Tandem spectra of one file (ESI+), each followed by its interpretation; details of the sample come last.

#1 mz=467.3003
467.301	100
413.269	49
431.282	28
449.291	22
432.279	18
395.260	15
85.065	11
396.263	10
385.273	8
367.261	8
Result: Ion formula C26H43O7+; adduct and structure open. tR 3.9 min.

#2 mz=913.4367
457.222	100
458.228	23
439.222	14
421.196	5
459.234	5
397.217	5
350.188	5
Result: Ion formula probably C52H65O14+. This ion alone may not settle the call. Estimated probability 0.64. tR 3.9 min.
Peak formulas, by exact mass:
- 397.217 C28H29O2+
- 421.196 C33H25+
- 457.222 C26H33O7+

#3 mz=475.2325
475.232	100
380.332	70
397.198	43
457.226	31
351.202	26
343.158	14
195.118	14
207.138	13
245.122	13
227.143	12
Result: Ion formula probably C26H35O8+. This scan alone may not settle the call. tR 3.9 min.

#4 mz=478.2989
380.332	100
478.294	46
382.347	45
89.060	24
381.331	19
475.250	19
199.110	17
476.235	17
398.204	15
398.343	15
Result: Ion formula probably C27H44NO4S+. This scan alone may not settle the call. tR 3.9 min.

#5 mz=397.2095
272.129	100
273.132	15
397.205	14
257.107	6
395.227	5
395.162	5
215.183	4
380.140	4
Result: C23H29N2O4+; most likely C23H28N2O4 as [M+H]+. No structure assigned. This scan alone may not settle the call. Estimated probability 0.75. tR 4.0 min.
Peak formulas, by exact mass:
- 272.129 C16H18NO3+ loss of C7H11NO

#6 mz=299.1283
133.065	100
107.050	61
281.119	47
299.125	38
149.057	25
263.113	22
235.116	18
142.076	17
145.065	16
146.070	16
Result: Tentatively Enterolactone, O=C1OCC(Cc2cccc(O)c2)C1Cc1cccc(O)c1 (C18H18O4, [M+H]+). tR 4.0 min.

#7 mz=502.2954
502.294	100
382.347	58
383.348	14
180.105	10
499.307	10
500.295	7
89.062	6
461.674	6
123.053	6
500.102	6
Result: Ion formula probably C27H45NNaO4S+. tR 4.0 min.

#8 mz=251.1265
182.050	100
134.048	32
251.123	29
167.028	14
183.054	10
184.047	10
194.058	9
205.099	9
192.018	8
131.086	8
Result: Small ions: 131.086 C10H11+. No formula scored well. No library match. tR 4.0 min.

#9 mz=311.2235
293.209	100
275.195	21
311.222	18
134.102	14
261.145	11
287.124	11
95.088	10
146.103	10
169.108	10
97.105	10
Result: Ion formula C18H31O4+; adduct and structure open. This scan alone may not settle the call. Estimated probability 0.96. tR 4.1 min.
Peak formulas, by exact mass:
- 293.209 C18H29O3+ loss of H2O
- 311.222 precursor
Candidates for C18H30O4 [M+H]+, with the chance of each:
- 7% Plymuthipyranone B, CCCCCCCCCC1CC(=O)C(=C(O)CCC)C(=O)O1
- 3% 3-(1-hydroxyoctylidene)-6-pentyloxane-2,4-dione, CCCCCCCC(O)=C1C(=O)CC(CCCCC)OC1=O
- 90% not listed

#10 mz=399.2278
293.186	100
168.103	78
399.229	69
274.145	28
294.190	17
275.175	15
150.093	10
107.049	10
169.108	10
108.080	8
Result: C23H31N2O4+; most likely C23H30N2O4 as [M+H]+. No structure assigned. Estimated probability 0.83. tR 4.1 min.
Peak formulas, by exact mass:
- 107.049 C7H7O+
- 108.080 C7H10N+
- 274.145 C16H20NO3+ loss of C7H11NO
- 275.175 C16H23N2O2+ loss of C7H8O2
- 293.186 C16H25N2O3+ loss of C7H6O
- 399.229 precursor

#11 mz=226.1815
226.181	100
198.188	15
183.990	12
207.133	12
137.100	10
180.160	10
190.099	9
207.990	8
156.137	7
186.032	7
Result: Ion formula C13H24NO2+; adduct and structure open. This scan alone may not settle the call. tR 4.1 min.

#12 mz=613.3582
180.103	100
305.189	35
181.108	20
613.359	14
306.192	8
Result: Ion formula probably C33H49N4O7+. tR 4.1 min.

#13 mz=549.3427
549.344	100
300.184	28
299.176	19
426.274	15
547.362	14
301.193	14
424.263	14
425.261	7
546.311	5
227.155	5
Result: C32H45N4O4+; most likely C32H44N4O4 as [M+H]+. No structure assigned. Likely class: Tetrapyrroles and derivatives. This scan alone may not settle the call. Estimated probability 0.87. tR 4.1 min.
Peak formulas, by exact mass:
- 227.155 C15H19N2+
- 299.176 C18H23N2O2+
- 300.184 C18H24N2O2+•
- 301.193 C23H25+
- 424.263 C30H34NO+ loss of C2H11N3O3
- 426.274 C25H36N3O3+ loss of C7H9NO
- 549.344 precursor

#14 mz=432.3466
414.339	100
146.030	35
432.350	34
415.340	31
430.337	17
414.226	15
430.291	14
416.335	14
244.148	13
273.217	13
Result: Ion formula C27H46NO3+; adduct and structure open. Some main peaks are unassigned, so the spectrum may be mixed. tR 4.1 min.

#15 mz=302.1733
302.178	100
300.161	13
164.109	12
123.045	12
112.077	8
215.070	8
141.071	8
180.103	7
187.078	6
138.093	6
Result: Small ions: 123.045 C7H7O2+. No formula scored well. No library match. tR 4.3 min.

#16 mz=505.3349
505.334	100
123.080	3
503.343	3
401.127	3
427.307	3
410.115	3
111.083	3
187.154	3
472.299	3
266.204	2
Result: Ion formula probably C26H49O9+. This scan alone may not settle the call. tR 4.4 min.

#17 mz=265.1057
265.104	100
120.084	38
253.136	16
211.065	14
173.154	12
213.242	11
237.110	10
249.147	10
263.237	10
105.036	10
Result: Mass differences fit CO to 237.110. No formula scored well. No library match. tR 4.4 min.

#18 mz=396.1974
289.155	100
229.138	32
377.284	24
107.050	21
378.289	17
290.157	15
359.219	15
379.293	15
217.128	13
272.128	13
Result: Ion formula probably C18H31NNaO7+. This ion alone may not settle the call. tR 4.5 min.

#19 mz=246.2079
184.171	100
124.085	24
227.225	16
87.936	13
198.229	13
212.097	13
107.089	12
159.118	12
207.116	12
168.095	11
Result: Ion formula probably C13H28NO3+. This scan alone may not settle the call. Some main peaks are unassigned, so the spectrum may be mixed. tR 4.5 min.

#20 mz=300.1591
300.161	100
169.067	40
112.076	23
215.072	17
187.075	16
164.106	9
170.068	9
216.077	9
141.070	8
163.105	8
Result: Ion formula C18H22NO3+; adduct and structure open. tR 4.5 min.

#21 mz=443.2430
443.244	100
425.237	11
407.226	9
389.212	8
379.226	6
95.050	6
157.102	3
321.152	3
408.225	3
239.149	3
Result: Ion formula probably C26H35O6+. tR 4.5 min.

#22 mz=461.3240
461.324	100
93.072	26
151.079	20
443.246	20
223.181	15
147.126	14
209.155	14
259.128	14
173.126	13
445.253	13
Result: Ion formula probably C26H46NaO5+. This ion alone may not settle the call. Some main peaks are unassigned, so the spectrum may be mixed. tR 4.5 min.

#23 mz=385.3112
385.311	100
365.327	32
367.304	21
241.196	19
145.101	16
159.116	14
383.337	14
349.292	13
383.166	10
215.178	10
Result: Ion formula probably C26H41O2+. This scan alone may not settle the call. tR 4.6 min.

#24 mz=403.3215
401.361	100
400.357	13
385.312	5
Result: Ion formula C26H43O3+; adduct and structure open. This scan alone may not settle the call. Some main peaks are unassigned, so the spectrum may be mixed. tR 4.6 min.

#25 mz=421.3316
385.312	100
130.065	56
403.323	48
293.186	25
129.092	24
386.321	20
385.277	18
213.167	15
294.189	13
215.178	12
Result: Ion formula probably C26H45O4+. This ion alone may not settle the call. tR 4.6 min.

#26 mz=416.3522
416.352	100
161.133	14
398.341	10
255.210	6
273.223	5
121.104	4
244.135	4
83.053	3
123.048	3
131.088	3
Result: Ion formula C27H46NO2+; adduct and structure open. tR 4.6 min.

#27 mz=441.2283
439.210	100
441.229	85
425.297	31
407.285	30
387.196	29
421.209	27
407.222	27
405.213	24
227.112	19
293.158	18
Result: Ion formula probably C26H33O6+. This scan alone may not settle the call. tR 4.6 min.

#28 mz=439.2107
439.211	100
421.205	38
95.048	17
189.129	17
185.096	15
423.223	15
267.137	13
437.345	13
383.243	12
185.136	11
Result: Ion formula probably C26H31O6+. tR 4.6 min.

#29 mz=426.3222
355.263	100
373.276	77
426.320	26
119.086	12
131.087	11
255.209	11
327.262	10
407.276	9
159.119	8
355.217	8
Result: Tentatively cholic acid, CC(CCC(=O)O)C1CCC2C3C(O)CC4CC(O)CCC4(C)C3CC(O)C12C or a related isomer (C24H40O5, [M+NH4]+). Likely class: Steroids and steroid derivatives. Estimated probability 0.69. tR 4.7 min.
Peak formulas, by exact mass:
- 119.086 C9H11+
- 355.263 C24H35O2+ loss of H9NO3
- 426.320 precursor
Candidates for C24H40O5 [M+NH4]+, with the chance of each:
- 10% cholic acid, CC(CCC(=O)O)C1CCC2C3C(O)CC4CC(O)CCC4(C)C3CC(O)C12C
- 6% 1,3,12-Trihydroxycholan-24-oic acid, CC(CCC(=O)O)C1CCC2C3CCC4CC(O)CC(O)C4(C)C3CC(O)C12C
- 4% Haemulcholate, CC(C(O)CC(=O)O)C1CCC2C3C(O)CC4CC(O)CCC4(C)C3CCC12C
- 3% 1beta,3alpha,7alpha-Trihydroxy-5beta-cholan-24-oic Acid, CC(CCC(=O)O)C1CCC2C3C(O)CC4CC(O)CC(O)C4(C)C3CCC12C
- 3% avicholic acid, CC(CCC(=O)O)C1C(O)CC2C3C(O)CC4CC(O)CCC4(C)C3CCC21C
- 74% not listed

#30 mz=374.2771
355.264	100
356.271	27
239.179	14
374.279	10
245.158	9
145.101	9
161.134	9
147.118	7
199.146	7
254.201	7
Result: Ion formula probably C24H37O3+. What was isolated is the M+1 isotope of that ion. Estimated probability 0.69. tR 4.7 min.

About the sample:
Species: Homo sapiens
Acquired on: maXis
Study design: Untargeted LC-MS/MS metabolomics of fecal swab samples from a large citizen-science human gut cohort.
Clinical group: unhealthy (not otherwise specified)
Extract: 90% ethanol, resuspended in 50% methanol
Material: feces
Title: AmericanGut3K dataset
Repository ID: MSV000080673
